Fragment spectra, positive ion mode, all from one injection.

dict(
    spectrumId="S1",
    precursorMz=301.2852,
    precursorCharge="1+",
    peakList={240.2324: (100, "C15H30NO+ (C2H7NO lost)"), 301.2854: (11, "C17H37N2O2+ precursor"), 95.0856: 2}
)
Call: [M+H]+ of C17H36N2O2; probably lauramidopropyl dimethylamine oxide, CCCCCCCCCCCC(=O)NCCC[N+](C)(C)[O-] or a near isomer. Likely class: Fatty Acyls. (p = 0.76). Retention 512 s.
Ranked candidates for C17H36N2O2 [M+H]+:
- lauramidopropyl dimethylamine oxide, CCCCCCCCCCCC(=O)NCCC[N+](C)(C)[O-] 0.76
- none of these 0.24

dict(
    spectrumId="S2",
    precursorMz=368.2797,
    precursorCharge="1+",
    peakList={141.0911: (100, "C8H13O2+"), 154.1227: (71, "C9H16NO+"), 149.0599: (64, "C9H9O2+"), 172.1334: (46, "C9H18NO2+"), 97.0649: (39, "C6H9O+"), 95.0856: (37, "C7H11+"), 196.1697: (23, "C12H22NO+"), 333.2029: 23, 211.0960: (19, "C11H15O4+"), 315.1959: 19, 123.0806: (18, "C8H11O+"), 287.2015: (18, "C19H27O2+ (C2H11NO2 lost)"), 107.0856: (18, "C8H11+"), 95.0494: (17, "C6H7O+"), 85.0649: (17, "C5H9O+"), 109.1013: (16, "C8H13+"), 81.0701: (16, "C6H9+"), 93.0699: (15, "C7H9+"), 117.0911: (14, "C6H13O2+"), 99.0441: (14, "C5H7O2+"), 101.0596: (13, "C5H9O2+"), 119.0858: (12, "C9H11+"), 167.1065: (12, "C10H15O2+"), 151.1115: (11, "C10H15O+"), 133.1014: (11, "C10H13+"), 151.0758: (11, "C9H11O2+"), 333.1422: 11, 153.0913: (11, "C9H13O2+"), 123.1170: (11, "C9H15+"), 305.1758: 11, 159.1170: (11, "C12H15+"), 109.0650: (10, "C7H9O+"), 221.0939: 10, 137.0963: (10, "C9H13O+"), 333.1709: 10, 351.1807: 9}
)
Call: Best ion formula, uncertain: C21H38NO4+. (p = 0.72). Retention 529 s.

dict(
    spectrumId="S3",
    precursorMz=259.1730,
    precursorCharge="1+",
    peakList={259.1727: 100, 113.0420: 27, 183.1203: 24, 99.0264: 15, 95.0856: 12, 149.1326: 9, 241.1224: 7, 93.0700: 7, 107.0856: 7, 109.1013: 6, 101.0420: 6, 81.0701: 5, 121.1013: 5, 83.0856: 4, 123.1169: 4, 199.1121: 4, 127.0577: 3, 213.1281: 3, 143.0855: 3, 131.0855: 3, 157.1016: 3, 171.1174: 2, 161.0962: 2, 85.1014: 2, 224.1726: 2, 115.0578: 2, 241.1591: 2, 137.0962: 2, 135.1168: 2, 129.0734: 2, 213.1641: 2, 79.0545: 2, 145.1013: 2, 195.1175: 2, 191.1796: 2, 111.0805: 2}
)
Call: Low-mass fragments fit 123.1169 C9H15+, 111.0805 C7H11O+, 109.1013 C8H13+, 95.0856 C7H11+, 85.1014 C6H13+, 83.0856 C6H11+, 81.0701 C6H9+. Formula candidates: C14H27O2S+ (82% of fragment height). Retention 528 s.

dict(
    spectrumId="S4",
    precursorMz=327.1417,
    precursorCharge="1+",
    peakList={327.1411: (100, "C14H24NaO7+ precursor"), 155.1068: (24, "C9H15O2+"), 95.0856: (22, "C7H11+"), 93.0700: (21, "C7H9+"), 109.1012: (10, "C8H13+"), 137.0963: (9, "C9H13O+"), 139.1118: (9, "C9H15O+"), 185.0268: 9, 82.9451: 8, 291.1948: 6, 107.0492: (6, "C7H7O+"), 289.1389: 6, 121.1011: (6, "C9H13+"), 123.0805: (5, "C8H11O+"), 97.1013: (5, "C7H13+"), 271.0793: (5, "C10H16NaO7+ (C4H8 lost)"), 107.0857: (5, "C8H11+"), 125.0962: (5, "C8H13O+"), 81.0701: (5, "C6H9+"), 133.0649: (4, "C9H9O+"), 99.0440: (4, "C5H7O2+"), 119.0855: (4, "C9H11+"), 263.2002: 4, 97.0649: (4, "C6H9O+"), 309.1500: 4, 187.0577: (4, "C6H12NaO5+"), 95.0490: (3, "C6H7O+"), 133.1015: (3, "C10H13+"), 98.9844: 3, 121.0649: (3, "C8H9O+"), 153.0909: (3, "C9H13O2+"), 147.0807: (3, "C10H11O+"), 83.0857: (3, "C6H11+"), 91.0543: (3, "C7H7+"), 161.0963: (3, "C11H13O+"), 111.0805: (3, "C7H11O+")}
)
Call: Ion C14H24NaO7+, likely [M+Na]+ of C14H24O7; structure open. Likely class: Carboxylic acids and derivatives. This ion alone may not settle the call. (p = 0.87). Retention 523 s.

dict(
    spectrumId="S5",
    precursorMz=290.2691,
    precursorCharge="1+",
    peakList={290.2694: (100, "C16H36NO3+ precursor"), 242.2480: (36, "C15H32NO+ (CH4O2 lost)"), 105.0336: 18, 273.1519: 8, 122.0813: (6, "C4H12NO3+"), 88.0758: (6, "C4H10NO+"), 119.0493: 4, 272.2603: 4, 118.0864: (3, "C5H12NO2+"), 145.0859: (2, "C7H13O3+"), 272.1640: 2, 254.2482: (2, "C16H32NO+ (2 H2O lost)"), 255.1397: 2, 127.0754: (2, "C7H11O2+"), 95.0856: (2, "C7H11+"), 168.1384: 2, 81.0700: 1, 95.0491: 1, 86.0601: 1, 150.1278: 1, 109.1012: 1, 130.1226: 1, 272.2367: 1, 109.0649: 1, 123.1166: 1}
)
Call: Best ion formula, uncertain: C16H36NO3+. (p = 0.85). Retention 516 s.

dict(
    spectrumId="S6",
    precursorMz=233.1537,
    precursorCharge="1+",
    peakList={171.1381: 100, 233.1537: (54, "C15H21O2+ precursor"), 215.1070: 30, 173.1327: (30, "C13H17+ (C2H4O2 lost)"), 159.1170: (29, "C12H15+ (C3H6O2 lost)"), 175.1120: (22, "C12H15O+ (C3H6O lost)"), 173.0963: (21, "C12H13O+ (C3H8O lost)"), 215.1429: (21, "C15H19O+ (H2O lost)"), 145.1013: (16, "C11H13+ (C4H8O2 lost)"), 157.1014: (13, "C12H13+ (C3H8O2 lost)"), 131.0856: (12, "C10H11+"), 105.0700: (12, "C8H9+"), 133.1013: (11, "C10H13+"), 191.1434: (11, "C13H19O+ (C2H2O lost)"), 95.0857: (11, "C7H11+"), 119.0856: (10, "C9H11+"), 187.1118: (10, "C13H15O+ (C2H6O lost)"), 135.0806: (9, "C9H11O+ (C6H10O lost)"), 107.0855: (9, "C8H11+"), 197.1326: (8, "C15H17+ (2 H2O lost)"), 187.1481: (8, "C14H19+ (CH2O2 lost)"), 171.1171: (8, "C13H15+ (C2H6O2 lost)"), 159.0807: (7, "C11H11O+ (C4H10O lost)"), 81.0702: (7, "C6H9+"), 99.1169: (7, "C7H15+"), 147.1171: (7, "C11H15+ (C4H6O2 lost)"), 109.0648: (7, "C7H9O+"), 123.1169: (6, "C9H15+"), 93.0700: (6, "C7H9+"), 205.1225: (5, "C13H17O2+ (C2H4 lost)"), 95.0490: (5, "C6H7O+"), 191.1071: (5, "C12H15O2+ (C3H6 lost)"), 91.0543: (4, "C7H7+"), 123.0806: (4, "C8H11O+"), 147.0808: (4, "C10H11O+ (C5H10O lost)"), 149.0965: (4, "C10H13O+ (C5H8O lost)")}
)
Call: The ion is C15H21O2+. (p = 1.00). Retention 525 s.

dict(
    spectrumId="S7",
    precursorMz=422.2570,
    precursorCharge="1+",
    peakList={183.1745: (100, "C12H23O+"), 255.1956: (75, "C15H27O3+"), 109.1013: (38, "C8H13+"), 105.0006: (38, "C3H5O2S+"), 165.1639: (35, "C12H21+"), 95.0856: (27, "C7H11+"), 377.1994: (21, "C18H33O6S+ (C2H7N lost)"), 177.0217: (21, "C6H9O4S+"), 111.1168: (13, "C8H15+"), 81.0701: (13, "C6H9+"), 123.1168: (11, "C9H15+"), 287.1674: (9, "C15H27O3S+"), 107.0857: (7, "C8H11+"), 83.0858: (6, "C6H11+"), 99.0441: (6, "C5H7O2+"), 99.0806: (6, "C6H11O+"), 85.0649: (5, "C5H9O+"), 149.0600: (5, "C9H9O2+"), 95.0493: (5, "C6H7O+"), 97.1014: (4, "C7H13+"), 93.0700: (4, "C7H9+"), 97.0649: 4, 113.0597: 4, 359.1881: 4, 123.0804: 4, 109.0649: 4, 135.0804: 4, 199.1332: 4, 167.1069: 4, 111.0803: 3, 131.0857: 3, 153.0912: 3, 121.1014: 3, 139.0751: 3, 149.0962: 3, 234.0311: 3}
)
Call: Best ion formula, uncertain: C20H40NO6S+. This ion alone may not settle the call. (p = 0.68). Retention 525 s.

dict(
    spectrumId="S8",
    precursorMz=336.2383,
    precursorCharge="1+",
    peakList={243.1593: (100, "C13H23O4+ (C3H11NO2 lost)"), 229.1436: 64, 301.2029: 45, 101.0598: (21, "C5H9O2+"), 129.0547: (15, "C6H9O3+"), 125.0961: (15, "C8H13O+"), 131.1069: (13, "C7H15O2+"), 107.0856: (13, "C8H11+"), 225.1487: (11, "C13H21O3+"), 95.0856: (11, "C7H11+"), 135.1168: (8, "C10H15+"), 99.0442: (8, "C5H7O2+"), 189.1121: (8, "C9H17O4+"), 319.1855: 8, 259.1097: 7, 97.1013: (6, "C7H13+"), 103.0755: (6, "C5H11O2+"), 93.0700: (6, "C7H9+"), 304.1889: 6, 81.0701: (6, "C6H9+"), 241.0990: 6, 273.1848: 6, 153.1272: (5, "C10H17O+"), 109.1013: (5, "C8H13+"), 97.0648: (5, "C6H9O+"), 223.1327: (5, "C13H19O3+"), 319.1263: 5, 171.1017: (5, "C9H15O3+"), 145.1013: (4, "C11H13+"), 205.1226: (4, "C13H17O2+"), 85.0648: (4, "C5H9O+"), 149.0968: (4, "C10H13O+"), 153.0915: 4, 318.2150: 4, 83.0494: 4, 131.0621: 4}
)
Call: Ion C16H34NO6+, likely [M+NH4]+ of C16H30O6; structure open. (p = 0.88). Retention 526 s.

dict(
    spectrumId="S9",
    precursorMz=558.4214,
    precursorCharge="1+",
    peakList={117.0911: (100, "C6H13O2+"), 175.1331: (41, "C9H19O3+"), 115.0754: (23, "C6H11O2+"), 233.1752: (19, "C12H25O4+"), 99.0805: (7, "C6H11O+"), 101.0963: (6, "C6H13O+"), 97.0648: (5, "C6H9O+"), 291.2166: (5, "C15H31O5+"), 107.0856: (4, "C8H11+"), 99.0439: 4, 95.0493: 4, 123.0804: 4, 541.3929: 4, 109.0647: 3, 157.1225: 3, 81.0702: 3, 149.0960: 3, 161.0964: 3, 191.1071: 3, 165.0910: 3, 173.1177: 2, 85.0648: 2, 447.3470: 2, 93.0701: 2, 89.0598: 2, 83.0493: 2, 153.0916: 2, 139.0756: 2, 251.1858: 2, 349.2596: 2}
)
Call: Tentatively PPG (9), CC(O)COC(C)COC(C)COC(C)COC(C)COC(C)COC(C)COC(C)COC(C)CO (C27H56O10, [M+NH4]+). Likely class: Organooxygen compounds. (p = 0.65). Retention 522 s.
Ranked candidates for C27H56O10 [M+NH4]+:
- PPG (9), CC(O)COC(C)COC(C)COC(C)COC(C)COC(C)COC(C)COC(C)COC(C)CO 0.65
- none of these 0.35

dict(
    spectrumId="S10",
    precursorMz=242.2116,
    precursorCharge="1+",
    peakList={149.0963: 100, 121.0649: (34, "C8H9O+"), 95.0856: (27, "C7H11+"), 109.1013: (22, "C8H13+"), 81.0701: (16, "C6H9+"), 165.1276: (16, "C11H17O+ (C3H11NO lost)"), 165.0370: 15, 83.0857: (15, "C6H11+"), 189.1639: (13, "C14H21+ (2 H2O + NH3 lost)"), 97.1013: (11, "C7H13+"), 123.1169: (11, "C9H15+"), 242.2122: (10, "C14H28NO2+ precursor"), 147.1170: (8, "C11H15+ (C3H13NO2 lost)"), 179.1797: (8, "C13H23+ (CH5NO2 lost)"), 93.0701: (6, "C7H9+"), 207.1748: (6, "C14H23O+ (H2O + NH3 lost)"), 207.1381: 6, 107.0856: (5, "C8H11+"), 225.1851: (5, "C14H25O2+ (NH3 lost)"), 133.1014: (5, "C10H13+"), 109.0649: (4, "C7H9O+"), 121.1012: (4, "C9H13+"), 225.1496: 4, 111.0805: 4, 91.0542: 4, 161.1327: 3, 105.0699: 3, 197.1895: 3, 224.1729: 3, 149.1323: 3, 107.0494: 3, 137.1325: 2, 119.0857: 2, 149.0615: 2, 79.0545: 2, 214.0866: 2}
)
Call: The ion is C14H28NO2+. (p = 0.91). Retention 514 s.

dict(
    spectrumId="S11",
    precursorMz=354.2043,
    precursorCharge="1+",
    peakList={203.0835: 100, 167.1069: (78, "C10H15O2+"), 149.0963: (58, "C10H13O+"), 107.0856: (52, "C8H11+"), 131.0856: (22, "C10H11+"), 183.1745: (18, "C12H23O+"), 185.0730: 16, 109.0649: (14, "C7H9O+"), 121.1012: (12, "C9H13+"), 135.1017: (12, "C6H15O3+"), 95.0492: (11, "C6H7O+"), 127.0755: (8, "C7H11O2+"), 79.0545: (8, "C6H7+"), 85.0650: (7, "C5H9O+"), 95.0856: (7, "C7H11+"), 105.0700: (7, "C8H9+"), 337.2190: 7, 81.0702: (7, "C6H9+"), 83.0493: (6, "C5H7O+"), 113.0962: (6, "C7H13O+"), 145.0417: 6, 127.0310: 5, 143.0621: 5, 123.0804: (5, "C8H11O+"), 319.1922: 5, 85.1014: (4, "C6H13+"), 91.0543: (4, "C7H7+"), 93.0700: (4, "C7H9+"), 125.0963: 4, 119.0858: 3, 165.0912: 3, 109.1010: 3, 149.0603: 3, 99.0441: 3, 101.0598: 3, 137.0963: 3}
)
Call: Ion C20H29NNaO3+, likely [M+Na]+ of C20H29NO3; structure open. This ion alone may not settle the call. (p = 0.76). Retention 513 s.

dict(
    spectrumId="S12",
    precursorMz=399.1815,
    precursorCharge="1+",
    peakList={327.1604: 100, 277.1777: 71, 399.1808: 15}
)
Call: Formula candidates: C18H32NaO6S+ (88% of fragment height). Retention 513 s.

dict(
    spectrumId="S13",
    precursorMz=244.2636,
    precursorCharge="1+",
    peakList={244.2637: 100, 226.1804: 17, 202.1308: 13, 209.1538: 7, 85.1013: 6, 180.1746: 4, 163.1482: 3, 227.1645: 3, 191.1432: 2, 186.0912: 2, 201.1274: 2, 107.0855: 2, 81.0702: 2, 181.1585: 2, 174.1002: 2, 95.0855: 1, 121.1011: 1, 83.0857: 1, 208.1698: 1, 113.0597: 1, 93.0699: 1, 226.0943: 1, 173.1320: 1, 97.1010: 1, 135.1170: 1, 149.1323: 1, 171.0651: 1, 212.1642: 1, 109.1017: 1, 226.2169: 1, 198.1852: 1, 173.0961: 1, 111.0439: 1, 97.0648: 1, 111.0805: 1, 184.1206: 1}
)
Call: Best ion formula, uncertain: C15H34NO+. This ion alone may not settle the call. Retention 519 s.

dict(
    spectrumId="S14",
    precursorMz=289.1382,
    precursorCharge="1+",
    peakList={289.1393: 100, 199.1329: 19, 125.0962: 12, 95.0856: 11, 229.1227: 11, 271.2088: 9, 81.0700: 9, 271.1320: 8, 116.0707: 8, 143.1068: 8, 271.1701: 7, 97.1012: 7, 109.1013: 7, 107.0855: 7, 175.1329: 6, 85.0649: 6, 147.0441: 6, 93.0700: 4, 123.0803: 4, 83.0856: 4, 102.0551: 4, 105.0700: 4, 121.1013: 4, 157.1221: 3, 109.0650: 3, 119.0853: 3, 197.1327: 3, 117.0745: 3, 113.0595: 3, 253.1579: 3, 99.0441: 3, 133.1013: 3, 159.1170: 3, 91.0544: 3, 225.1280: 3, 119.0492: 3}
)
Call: Low-mass fragments fit 159.1170 C12H15+, 157.1221 C9H17O2+, 143.1068 C8H15O2+, 133.1013 C10H13+, 125.0962 C8H13O+, 123.0803 C8H11O+, 121.1013 C9H13+, 119.0853 C9H11+, 116.0707 C5H10NO2+, 113.0595 C6H9O2+, 109.1013 C8H13+, 109.0650 C7H9O+, 107.0855 C8H11+, 105.0700 C8H9+, 102.0551 C4H8NO2+, 99.0441 C5H7O2+, 97.1012 C7H13+, 95.0856 C7H11+, 93.0700 C7H9+, 91.0544 C7H7+, 85.0649 C5H9O+, 83.0856 C6H11+, 81.0700 C6H9+. Retention 525 s.

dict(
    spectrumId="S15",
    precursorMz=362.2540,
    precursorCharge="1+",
    peakList={210.9619: 100, 193.1226: (96, "C12H17O2+"), 263.2004: (94, "C17H27O2+ (CH9NO4 lost)"), 291.1962: (91, "C18H27O3+ (H9NO3 lost)"), 155.0706: (87, "C8H11O3+"), 81.0702: (84, "C6H9+"), 165.0914: (81, "C10H13O2+"), 211.1327: 80, 93.0699: (77, "C7H9+"), 153.0908: (74, "C9H13O2+"), 107.0855: (72, "C8H11+"), 345.1750: 67, 111.0806: (66, "C7H11O+"), 109.0649: (65, "C7H9O+"), 139.0755: (62, "C8H11O2+"), 85.0648: (62, "C5H9O+"), 183.1020: (62, "C10H15O3+"), 113.0598: (59, "C6H9O2+"), 95.0857: (59, "C7H11+"), 109.1016: (58, "C8H13+"), 155.1070: (57, "C9H15O2+"), 99.0445: (57, "C5H7O2+"), 97.0649: (57, "C6H9O+"), 127.0749: (57, "C7H11O2+"), 119.0857: (55, "C9H11+"), 95.0491: (54, "C6H7O+"), 123.0804: (53, "C8H11O+"), 125.0964: (51, "C8H13O+"), 133.1014: (50, "C10H13+"), 121.1014: (48, "C9H13+"), 137.0964: (47, "C9H13O+"), 83.0494: (46, "C5H7O+"), 135.0807: (46, "C9H11O+"), 83.0857: (45, "C6H11+"), 215.1069: 43, 135.1170: (42, "C10H15+")}
)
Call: Ion C18H36NO6+, likely [M+NH4]+ of C18H32O6; structure open. This scan alone may not settle the call. (p = 0.92). Retention 519 s.

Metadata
Source given for the study: environmental samples
MS platform: Q Exactive
Study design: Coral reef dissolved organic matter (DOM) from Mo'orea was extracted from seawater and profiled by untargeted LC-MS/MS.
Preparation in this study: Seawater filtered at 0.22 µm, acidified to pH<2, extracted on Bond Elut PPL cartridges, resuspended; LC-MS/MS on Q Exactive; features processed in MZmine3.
Method: Q Exactive LC-MS/MS, PPL extract
Material: seawater DOM (PPL extract)
Setting: coral reef, Mo'orea
Project: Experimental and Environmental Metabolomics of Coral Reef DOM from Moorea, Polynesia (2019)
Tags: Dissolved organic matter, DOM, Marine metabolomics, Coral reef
